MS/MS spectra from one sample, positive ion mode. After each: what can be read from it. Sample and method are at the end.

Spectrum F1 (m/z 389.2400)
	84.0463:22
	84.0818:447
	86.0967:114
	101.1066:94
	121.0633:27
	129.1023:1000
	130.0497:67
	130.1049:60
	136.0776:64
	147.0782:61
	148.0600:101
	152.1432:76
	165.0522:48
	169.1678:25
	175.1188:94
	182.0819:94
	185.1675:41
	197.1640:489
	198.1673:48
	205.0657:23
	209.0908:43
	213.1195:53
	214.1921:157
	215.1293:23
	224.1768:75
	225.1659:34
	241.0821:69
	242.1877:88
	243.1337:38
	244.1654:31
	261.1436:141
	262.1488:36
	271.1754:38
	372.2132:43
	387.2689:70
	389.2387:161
Fragments with one fitting formula: 152.1432 C10H18N+, 130.0497 C5H8NO3+, 101.1066 C5H13N2+, 86.0967 C5H12N+. RT 0.4 min.

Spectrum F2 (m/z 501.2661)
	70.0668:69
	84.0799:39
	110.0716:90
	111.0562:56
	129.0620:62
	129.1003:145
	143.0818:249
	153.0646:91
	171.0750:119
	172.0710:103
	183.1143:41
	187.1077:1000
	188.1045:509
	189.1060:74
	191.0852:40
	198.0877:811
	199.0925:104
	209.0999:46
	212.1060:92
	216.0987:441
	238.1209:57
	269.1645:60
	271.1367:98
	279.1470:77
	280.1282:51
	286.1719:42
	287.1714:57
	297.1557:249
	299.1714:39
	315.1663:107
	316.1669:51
Ion formula probably C21H37N6O8+. RT 0.8 min.
Fragment ions: 315.1663 C13H23N4O5+; 287.1714 C12H23N4O4+; 286.1719 C8H24N5O6+; 280.1282 C13H18N3O4+; 269.1645 C17H21N2O+; 216.0987 C8H14N3O4+; 212.1060 C14H14NO+; 198.0877 C8H12N3O3+; 187.1077 C8H15N2O3+; 172.0710 C6H10N3O3+; 171.0750 C5H9N5O2+•; 143.0818 C6H11N2O2+; 111.0562 C5H7N2O+; 110.0716 C5H8N3+

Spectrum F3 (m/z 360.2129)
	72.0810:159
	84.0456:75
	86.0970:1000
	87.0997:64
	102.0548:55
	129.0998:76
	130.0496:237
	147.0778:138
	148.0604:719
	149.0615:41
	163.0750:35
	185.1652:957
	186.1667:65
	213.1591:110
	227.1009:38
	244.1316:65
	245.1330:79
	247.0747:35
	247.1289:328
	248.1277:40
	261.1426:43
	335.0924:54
Tentatively Ile-Val-Glu, CCC(C)C(N)C(=O)NC(C(=O)NC(CCC(=O)O)C(=O)O)C(C)C or a related isomer (C16H29N3O6, [M+H]+). Class: Polypeptides. RT 0.7 min.
Structure candidates for C16H29N3O6 [M+H]+, most likely first: Leu-Val-Glu, CC(C)CC(N)C(=O)NC(C(=O)NC(CCC(=O)O)C(=O)O)C(C)C, p=0.18; Ile-Val-Glu, CCC(C)C(N)C(=O)NC(C(=O)NC(CCC(=O)O)C(=O)O)C(C)C, p=0.09; Val-Leu-Glu, CC(C)CC(NC(=O)C(N)C(C)C)C(=O)NC(CCC(=O)O)C(=O)O, p=0.04; something else, p=0.69
Fragment ions: 261.1426 C11H21N2O5+ loss of C5H9NO; 248.1277 C14H18NO3+; 247.1289 C10H19N2O5+; 244.1316 C15H18NO2+; 213.1591 C11H21N2O2+; 185.1652 C10H21N2O+; 148.0604 C5H10NO4+; 130.0496 C5H8NO3+; 102.0548 C4H8NO2+; 86.0970 C5H12N+; 72.0810 C4H10N+

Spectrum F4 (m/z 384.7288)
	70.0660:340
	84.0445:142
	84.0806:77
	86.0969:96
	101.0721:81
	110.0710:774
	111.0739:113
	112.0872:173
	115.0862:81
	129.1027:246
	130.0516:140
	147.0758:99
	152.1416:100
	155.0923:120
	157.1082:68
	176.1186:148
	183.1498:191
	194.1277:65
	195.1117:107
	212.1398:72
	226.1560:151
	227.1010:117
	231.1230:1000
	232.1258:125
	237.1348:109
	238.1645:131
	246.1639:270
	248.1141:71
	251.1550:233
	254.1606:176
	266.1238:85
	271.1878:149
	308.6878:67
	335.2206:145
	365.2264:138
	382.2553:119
Fragments with one fitting formula: 155.0923 C6H11N4O+, 147.0758 C5H11N2O3+, 129.1027 C6H13N2O+, 115.0862 C5H11N2O+, 86.0969 C5H12N+, 84.0806 C5H10N+, 84.0445 C4H6NO+, 70.0660 C4H8N+. Possible markers: 70.0660 (proline immonium). RT 0.5 min.

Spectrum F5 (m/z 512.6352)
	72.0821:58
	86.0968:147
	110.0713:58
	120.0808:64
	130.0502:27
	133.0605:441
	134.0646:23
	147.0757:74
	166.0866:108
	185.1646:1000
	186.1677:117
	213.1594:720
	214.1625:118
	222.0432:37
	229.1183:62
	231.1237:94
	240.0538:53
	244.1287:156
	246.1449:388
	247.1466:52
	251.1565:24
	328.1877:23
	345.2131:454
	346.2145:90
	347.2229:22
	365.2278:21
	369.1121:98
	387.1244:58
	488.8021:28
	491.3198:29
Fragments with one fitting formula: 147.0757 C5H11N2O3+, 120.0808 C8H10N+, 86.0968 C5H12N+. RT 0.5 min.

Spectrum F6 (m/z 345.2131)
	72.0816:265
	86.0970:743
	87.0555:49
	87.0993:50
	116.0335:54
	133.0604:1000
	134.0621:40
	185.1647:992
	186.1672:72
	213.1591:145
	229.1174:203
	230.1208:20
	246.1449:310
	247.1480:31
Ion C15H29N4O5+, likely [M+H]+ of C15H28N4O5; structure open. Class: Polypeptides. RT 0.5 min.
Structure candidates for C15H28N4O5 [M+H]+, most likely first: Val-Leu-Asn, CC(C)CC(NC(=O)C(N)C(C)C)C(=O)NC(CC(N)=O)C(=O)O, p=0.21; Val-Ile-Asn, CCC(C)C(NC(=O)C(N)C(C)C)C(=O)NC(CC(N)=O)C(=O)O, p=0.08; something else, p=0.71
Fragment ions: 246.1449 C10H20N3O4+ loss of C5H9NO; 229.1174 C10H17N2O4+; 213.1591 C11H21N2O2+; 185.1647 C10H21N2O+; 133.0604 C4H9N2O3+; 116.0335 C4H6NO3+; 87.0555 C3H7N2O+; 86.0970 C5H12N+; 72.0816 C4H10N+

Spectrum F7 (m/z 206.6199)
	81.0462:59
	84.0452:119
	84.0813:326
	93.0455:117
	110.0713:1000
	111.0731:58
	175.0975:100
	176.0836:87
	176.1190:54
Unknown. RT 0.2 min.

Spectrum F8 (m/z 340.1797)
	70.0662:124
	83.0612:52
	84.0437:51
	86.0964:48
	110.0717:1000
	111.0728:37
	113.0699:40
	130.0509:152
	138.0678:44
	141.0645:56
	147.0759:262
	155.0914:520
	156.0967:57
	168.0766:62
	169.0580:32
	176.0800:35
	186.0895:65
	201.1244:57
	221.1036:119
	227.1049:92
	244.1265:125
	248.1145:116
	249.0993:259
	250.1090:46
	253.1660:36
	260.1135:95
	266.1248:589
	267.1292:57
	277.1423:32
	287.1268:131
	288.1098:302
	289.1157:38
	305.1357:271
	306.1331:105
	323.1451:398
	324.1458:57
Likely metal adduct ion. RT 1.0 min.

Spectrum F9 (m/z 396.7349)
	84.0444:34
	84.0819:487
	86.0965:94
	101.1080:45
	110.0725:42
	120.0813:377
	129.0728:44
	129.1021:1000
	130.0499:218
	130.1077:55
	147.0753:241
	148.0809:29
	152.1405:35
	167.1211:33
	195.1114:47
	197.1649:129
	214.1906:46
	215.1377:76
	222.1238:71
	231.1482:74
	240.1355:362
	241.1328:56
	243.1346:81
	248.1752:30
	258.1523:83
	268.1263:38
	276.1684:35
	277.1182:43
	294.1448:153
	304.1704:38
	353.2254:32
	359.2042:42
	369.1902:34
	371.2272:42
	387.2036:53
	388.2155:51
Fragments with one fitting formula: 147.0753 C5H11N2O3+, 130.0499 C5H8NO3+, 120.0813 C8H10N+, 86.0965 C5H12N+. Possible markers: 120.0813 (phenylalanine immonium). RT 0.9 min.

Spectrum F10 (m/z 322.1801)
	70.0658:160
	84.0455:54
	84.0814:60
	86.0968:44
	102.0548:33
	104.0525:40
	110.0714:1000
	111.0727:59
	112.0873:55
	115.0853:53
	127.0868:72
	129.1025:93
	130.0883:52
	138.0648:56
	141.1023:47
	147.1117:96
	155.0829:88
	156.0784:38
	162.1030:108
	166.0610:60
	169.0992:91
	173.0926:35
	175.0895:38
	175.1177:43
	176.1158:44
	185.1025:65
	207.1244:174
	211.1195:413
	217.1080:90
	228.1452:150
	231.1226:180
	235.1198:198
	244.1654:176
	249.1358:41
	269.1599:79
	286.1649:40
Fragments with one fitting formula: 147.1117 C6H15N2O2+, 129.1025 C6H13N2O+, 84.0814 C5H10N+, 70.0658 C4H8N+. Possible markers: 70.0658 (proline immonium). RT 0.5 min.

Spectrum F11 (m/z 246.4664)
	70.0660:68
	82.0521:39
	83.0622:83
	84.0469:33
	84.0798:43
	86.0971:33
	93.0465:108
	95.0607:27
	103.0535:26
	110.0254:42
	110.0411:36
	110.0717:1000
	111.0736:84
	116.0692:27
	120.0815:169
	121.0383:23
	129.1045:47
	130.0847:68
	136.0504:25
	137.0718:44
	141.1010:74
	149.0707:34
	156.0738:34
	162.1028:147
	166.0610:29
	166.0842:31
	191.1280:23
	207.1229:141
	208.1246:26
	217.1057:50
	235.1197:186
No confident match or formula. RT 0.6 min.

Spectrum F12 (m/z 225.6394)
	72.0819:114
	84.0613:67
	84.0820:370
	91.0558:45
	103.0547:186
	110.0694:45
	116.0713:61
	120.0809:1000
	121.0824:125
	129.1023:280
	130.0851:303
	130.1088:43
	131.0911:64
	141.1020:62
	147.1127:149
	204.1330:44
Unassigned. RT 0.8 min.

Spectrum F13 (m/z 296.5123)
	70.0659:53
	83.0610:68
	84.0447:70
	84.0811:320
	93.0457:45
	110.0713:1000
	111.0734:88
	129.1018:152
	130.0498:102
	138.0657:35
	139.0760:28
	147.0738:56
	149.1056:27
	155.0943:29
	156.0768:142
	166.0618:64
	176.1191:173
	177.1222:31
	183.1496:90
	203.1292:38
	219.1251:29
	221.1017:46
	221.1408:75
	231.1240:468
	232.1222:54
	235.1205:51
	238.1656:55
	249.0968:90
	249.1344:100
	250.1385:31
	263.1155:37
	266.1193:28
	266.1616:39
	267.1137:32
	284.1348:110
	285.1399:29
Fragments with one fitting formula: 84.0811 C5H10N+, 84.0447 C4H6NO+, 83.0610 C4H7N2+, 70.0659 C4H8N+. Possible markers: 84.0811 (lysine or pipecolate immonium). RT 0.2 min.

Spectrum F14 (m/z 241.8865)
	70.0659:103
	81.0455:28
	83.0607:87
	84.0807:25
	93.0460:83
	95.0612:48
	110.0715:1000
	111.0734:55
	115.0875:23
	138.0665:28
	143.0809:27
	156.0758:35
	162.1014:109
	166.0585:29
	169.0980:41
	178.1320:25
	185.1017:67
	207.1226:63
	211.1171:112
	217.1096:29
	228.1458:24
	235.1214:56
No annotation. RT 0.5 min.

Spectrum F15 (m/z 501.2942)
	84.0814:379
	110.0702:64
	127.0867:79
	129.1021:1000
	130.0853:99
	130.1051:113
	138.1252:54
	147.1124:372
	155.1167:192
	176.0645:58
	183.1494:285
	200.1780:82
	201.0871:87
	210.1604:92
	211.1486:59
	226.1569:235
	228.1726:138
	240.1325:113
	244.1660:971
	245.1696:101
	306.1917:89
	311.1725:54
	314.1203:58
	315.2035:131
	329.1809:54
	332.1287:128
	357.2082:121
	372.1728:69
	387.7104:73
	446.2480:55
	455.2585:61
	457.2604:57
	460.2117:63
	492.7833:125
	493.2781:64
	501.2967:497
Fragments with one fitting formula: 147.1124 C6H15N2O2+, 84.0814 C5H10N+. Possible markers: 84.0814 (lysine or pipecolate immonium). RT 0.4 min.

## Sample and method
Source given for the study: food metagenome
MS platform: maXis
Method: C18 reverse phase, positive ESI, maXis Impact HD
Material: food
Extract: ethanol-water
Project: GFOP - Food - Plate1-26;28
Repository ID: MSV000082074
